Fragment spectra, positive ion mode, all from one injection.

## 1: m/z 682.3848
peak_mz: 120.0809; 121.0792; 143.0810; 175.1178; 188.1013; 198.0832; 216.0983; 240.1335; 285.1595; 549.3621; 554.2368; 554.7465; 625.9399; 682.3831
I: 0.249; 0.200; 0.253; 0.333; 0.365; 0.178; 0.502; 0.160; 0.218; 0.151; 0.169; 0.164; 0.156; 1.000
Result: Low-mass fragments fit 143.0810 C6H11N2O2+, 120.0809 C8H10N+. Observed at 4.0 min.

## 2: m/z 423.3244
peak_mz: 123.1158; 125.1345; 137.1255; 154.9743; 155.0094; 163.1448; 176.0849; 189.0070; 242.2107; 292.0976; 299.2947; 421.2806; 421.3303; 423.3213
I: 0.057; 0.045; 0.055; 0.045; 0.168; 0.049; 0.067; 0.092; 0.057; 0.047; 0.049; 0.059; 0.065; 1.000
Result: Tentative composition C27H44NaO2+. Another ion of the same compound would help confirm this. Observed at 10.5 min.

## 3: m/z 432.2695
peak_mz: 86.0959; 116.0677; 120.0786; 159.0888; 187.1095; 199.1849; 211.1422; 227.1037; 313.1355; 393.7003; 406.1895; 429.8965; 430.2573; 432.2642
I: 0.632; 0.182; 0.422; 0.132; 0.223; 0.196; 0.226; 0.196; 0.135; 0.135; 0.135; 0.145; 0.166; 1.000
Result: Low-mass fragments fit 86.0959 C5H12N+. Observed at 3.0 min.

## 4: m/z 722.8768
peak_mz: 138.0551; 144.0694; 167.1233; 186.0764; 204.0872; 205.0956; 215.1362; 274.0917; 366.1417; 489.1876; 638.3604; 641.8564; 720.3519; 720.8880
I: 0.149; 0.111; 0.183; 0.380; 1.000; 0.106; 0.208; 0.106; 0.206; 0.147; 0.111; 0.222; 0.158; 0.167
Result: Low-mass fragments fit 138.0551 C7H8NO2+. Observed at 2.7 min.

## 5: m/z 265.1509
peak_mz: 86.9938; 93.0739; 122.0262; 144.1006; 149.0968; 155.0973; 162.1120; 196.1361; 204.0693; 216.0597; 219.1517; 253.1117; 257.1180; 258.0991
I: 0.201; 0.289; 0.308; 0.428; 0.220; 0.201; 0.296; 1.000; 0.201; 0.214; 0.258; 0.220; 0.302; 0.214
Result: Low-mass fragments fit 162.1120 C7H16NO3+. Observed at 3.3 min.

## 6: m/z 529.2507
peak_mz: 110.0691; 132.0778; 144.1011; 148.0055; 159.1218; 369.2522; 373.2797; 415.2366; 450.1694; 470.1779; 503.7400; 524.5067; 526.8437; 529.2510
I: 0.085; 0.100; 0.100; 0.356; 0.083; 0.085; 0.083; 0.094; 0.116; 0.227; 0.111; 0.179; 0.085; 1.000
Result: Precursor loses C3H9N to 470.1779. Observed at 3.8 min.

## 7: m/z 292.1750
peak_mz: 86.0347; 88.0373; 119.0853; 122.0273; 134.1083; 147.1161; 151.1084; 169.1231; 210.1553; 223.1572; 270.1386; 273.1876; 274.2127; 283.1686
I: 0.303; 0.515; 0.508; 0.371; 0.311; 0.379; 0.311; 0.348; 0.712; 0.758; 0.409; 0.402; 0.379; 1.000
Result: Unknown. Observed at 4.3 min.

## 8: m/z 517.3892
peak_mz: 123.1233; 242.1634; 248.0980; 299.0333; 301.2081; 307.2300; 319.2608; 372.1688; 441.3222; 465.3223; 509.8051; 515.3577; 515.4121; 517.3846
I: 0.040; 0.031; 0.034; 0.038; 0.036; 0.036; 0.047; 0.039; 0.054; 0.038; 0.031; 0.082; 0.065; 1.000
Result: Not annotated. Observed at 12.5 min.

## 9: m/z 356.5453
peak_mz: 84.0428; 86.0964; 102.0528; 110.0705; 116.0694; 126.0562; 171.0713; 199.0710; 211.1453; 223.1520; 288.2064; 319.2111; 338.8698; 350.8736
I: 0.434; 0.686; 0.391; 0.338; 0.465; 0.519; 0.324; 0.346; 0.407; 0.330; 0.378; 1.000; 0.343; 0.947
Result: Low-mass fragments fit 110.0705 C5H8N3+, 86.0964 C5H12N+. Observed at 2.8 min.

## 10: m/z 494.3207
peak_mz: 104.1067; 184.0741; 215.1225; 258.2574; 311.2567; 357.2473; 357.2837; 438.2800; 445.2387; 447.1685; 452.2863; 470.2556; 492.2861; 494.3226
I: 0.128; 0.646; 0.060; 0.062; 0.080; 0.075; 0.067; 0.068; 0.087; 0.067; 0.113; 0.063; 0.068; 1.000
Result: Low-mass fragments fit 104.1067 C5H14NO+. Observed at 6.9 min.

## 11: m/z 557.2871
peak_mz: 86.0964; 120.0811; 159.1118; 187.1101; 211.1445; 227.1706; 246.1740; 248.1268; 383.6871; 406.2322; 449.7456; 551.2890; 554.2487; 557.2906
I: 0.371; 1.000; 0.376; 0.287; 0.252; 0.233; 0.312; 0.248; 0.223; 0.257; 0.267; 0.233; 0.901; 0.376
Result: Low-mass fragments fit 120.0811 C8H10N+, 86.0964 C5H12N+. Observed at 4.1 min.

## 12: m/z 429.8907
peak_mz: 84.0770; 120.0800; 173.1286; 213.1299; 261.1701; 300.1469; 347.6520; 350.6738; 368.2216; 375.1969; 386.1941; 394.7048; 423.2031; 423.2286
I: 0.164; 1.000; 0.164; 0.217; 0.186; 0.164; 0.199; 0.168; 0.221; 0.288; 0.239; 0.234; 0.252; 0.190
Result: Low-mass fragments fit 120.0800 C8H10N+. Observed at 3.0 min.

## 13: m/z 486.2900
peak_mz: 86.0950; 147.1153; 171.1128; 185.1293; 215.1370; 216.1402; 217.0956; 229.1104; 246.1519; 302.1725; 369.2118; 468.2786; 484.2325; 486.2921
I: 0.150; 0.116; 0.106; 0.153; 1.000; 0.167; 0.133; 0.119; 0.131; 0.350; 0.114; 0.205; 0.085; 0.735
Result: Ion C22H40N5O7+, likely [M+H]+ of C22H39N5O7; structure open. Class: Polypeptides. This scan alone may not settle the call. (p = 0.92). Observed at 2.2 min.
Peak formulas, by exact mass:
- 486.2921 C22H40N5O7+ precursor
- 468.2786 C22H38N5O6+
- 369.2118 C17H29N4O5+
- 171.1128 C8H15N2O2+
Ranked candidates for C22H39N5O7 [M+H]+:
- CC(C)CC(N)C(=O)NC(C)C(=O)NC(CO)C(=O)N1CCCC1C(=O)NC(C(=O)O)C(C)C (in silico) (0.08)
- CC(C)CC(NC(=O)C(C)N)C(=O)NC(CO)C(=O)N1CCCC1C(=O)NC(C(=O)O)C(C)C (in silico) (0.03)
- none of these (0.89)

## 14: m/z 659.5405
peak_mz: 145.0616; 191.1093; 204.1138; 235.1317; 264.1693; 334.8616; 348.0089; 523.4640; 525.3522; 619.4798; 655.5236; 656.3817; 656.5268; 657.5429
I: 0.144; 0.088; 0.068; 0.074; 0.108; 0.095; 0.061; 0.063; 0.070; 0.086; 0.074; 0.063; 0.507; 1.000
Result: Unassigned. Observed at 13.1 min.

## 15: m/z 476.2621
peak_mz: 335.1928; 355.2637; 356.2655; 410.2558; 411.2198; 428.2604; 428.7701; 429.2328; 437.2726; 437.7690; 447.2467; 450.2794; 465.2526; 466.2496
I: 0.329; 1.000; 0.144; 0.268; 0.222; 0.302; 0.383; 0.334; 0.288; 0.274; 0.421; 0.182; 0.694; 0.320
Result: Not annotated. Observed at 5.7 min.

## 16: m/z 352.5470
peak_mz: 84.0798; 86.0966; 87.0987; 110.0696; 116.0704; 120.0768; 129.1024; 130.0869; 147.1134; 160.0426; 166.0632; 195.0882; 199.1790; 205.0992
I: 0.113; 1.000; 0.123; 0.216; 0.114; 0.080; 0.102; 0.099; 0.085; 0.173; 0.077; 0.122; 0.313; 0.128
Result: Low-mass fragments fit 129.1024 C6H13N2O+, 116.0704 C5H10NO2+, 86.0966 C5H12N+, 84.0798 C5H10N+. Observed at 2.9 min.

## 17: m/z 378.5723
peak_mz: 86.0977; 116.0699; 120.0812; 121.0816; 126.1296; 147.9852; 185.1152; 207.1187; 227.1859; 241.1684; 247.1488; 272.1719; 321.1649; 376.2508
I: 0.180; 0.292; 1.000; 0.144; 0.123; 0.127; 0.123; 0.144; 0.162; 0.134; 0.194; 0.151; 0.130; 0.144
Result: Low-mass fragments fit 116.0699 C5H10NO2+. Observed at 3.2 min.

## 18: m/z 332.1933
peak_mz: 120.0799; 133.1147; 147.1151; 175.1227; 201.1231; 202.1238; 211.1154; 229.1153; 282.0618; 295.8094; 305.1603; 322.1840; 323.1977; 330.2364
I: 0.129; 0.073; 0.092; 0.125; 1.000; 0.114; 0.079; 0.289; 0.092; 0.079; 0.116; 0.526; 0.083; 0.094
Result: Low-mass fragments fit 120.0799 C8H10N+. Observed at 3.0 min.

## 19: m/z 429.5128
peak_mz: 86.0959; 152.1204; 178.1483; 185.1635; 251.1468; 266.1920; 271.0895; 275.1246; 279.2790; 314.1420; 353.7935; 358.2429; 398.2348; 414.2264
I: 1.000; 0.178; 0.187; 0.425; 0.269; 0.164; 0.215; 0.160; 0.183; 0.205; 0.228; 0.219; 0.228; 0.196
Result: Low-mass fragments fit 86.0959 C5H12N+. Observed at 4.6 min.

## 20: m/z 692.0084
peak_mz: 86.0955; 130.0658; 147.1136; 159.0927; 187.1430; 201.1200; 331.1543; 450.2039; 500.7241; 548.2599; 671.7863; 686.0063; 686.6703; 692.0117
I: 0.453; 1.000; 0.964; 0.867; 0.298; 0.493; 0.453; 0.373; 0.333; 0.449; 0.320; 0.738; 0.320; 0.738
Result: Low-mass fragments fit 86.0955 C5H12N+. Observed at 3.8 min.

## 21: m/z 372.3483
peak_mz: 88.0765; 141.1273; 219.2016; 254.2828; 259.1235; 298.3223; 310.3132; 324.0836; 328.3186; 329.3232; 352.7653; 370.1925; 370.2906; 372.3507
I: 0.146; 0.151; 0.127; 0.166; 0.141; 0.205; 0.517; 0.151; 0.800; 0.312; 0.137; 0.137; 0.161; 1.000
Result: Low-mass fragments fit 141.1273 C9H17O+. Observed at 8.2 min.

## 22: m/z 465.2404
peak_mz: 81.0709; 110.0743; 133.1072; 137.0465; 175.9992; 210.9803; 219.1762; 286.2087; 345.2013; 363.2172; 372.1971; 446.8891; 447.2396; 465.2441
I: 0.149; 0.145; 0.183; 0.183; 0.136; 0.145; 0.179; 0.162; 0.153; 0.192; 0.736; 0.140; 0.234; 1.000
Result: No confident match or formula. Observed at 6.2 min.

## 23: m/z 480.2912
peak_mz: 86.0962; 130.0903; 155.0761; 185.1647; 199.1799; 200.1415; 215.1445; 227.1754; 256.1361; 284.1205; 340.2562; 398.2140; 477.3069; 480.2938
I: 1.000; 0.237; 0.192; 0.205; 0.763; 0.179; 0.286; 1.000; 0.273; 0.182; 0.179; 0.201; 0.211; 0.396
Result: Low-mass fragments fit 86.0962 C5H12N+. Observed at 3.2 min.

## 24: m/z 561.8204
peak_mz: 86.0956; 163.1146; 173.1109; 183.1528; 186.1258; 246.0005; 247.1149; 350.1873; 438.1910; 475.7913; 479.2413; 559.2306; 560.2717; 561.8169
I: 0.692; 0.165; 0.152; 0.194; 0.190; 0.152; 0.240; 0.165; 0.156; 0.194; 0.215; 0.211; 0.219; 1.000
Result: Low-mass fragments fit 86.0956 C5H12N+. Observed at 3.6 min.

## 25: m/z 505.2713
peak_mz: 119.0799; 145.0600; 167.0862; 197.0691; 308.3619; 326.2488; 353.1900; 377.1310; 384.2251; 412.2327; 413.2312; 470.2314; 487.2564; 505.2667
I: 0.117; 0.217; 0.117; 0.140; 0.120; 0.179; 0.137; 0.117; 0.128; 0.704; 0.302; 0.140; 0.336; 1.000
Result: Low-mass fragments fit 145.0600 C5H9N2O3+. Observed at 6.9 min.

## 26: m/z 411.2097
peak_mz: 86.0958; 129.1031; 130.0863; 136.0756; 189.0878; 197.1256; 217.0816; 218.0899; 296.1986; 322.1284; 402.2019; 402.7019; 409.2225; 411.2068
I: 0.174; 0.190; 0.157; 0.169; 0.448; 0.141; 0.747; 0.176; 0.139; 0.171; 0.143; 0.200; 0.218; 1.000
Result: Low-mass fragments fit 136.0756 C8H10NO+, 130.0863 C6H12NO2+, 86.0958 C5H12N+. Observed at 2.3 min.

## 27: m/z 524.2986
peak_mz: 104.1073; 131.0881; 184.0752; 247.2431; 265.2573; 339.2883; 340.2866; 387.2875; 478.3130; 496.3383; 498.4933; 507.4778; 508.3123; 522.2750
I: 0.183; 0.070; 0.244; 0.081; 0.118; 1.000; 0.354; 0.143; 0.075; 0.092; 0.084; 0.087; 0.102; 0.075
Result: Probably LPS 18:1, C24H46NO9P, as [M+H]+. (p = 0.74). Observed at 7.5 min.
Peak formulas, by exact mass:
- 339.2883 C21H39O3+
- 184.0752 C12H10NO+
- 104.1073 C5H14NO+

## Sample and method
Sample origin: Mus musculus
MS platform: maXis
Preparation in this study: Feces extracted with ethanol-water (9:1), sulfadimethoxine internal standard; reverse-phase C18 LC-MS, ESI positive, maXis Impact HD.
Antibiotics: none
Extract: ethanol-water (9:1)
Method: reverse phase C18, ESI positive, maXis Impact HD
Treatment: high-fat diet
Time: 11 months
Health: HCC
Strain: C57Bl/6
Material: feces
Study: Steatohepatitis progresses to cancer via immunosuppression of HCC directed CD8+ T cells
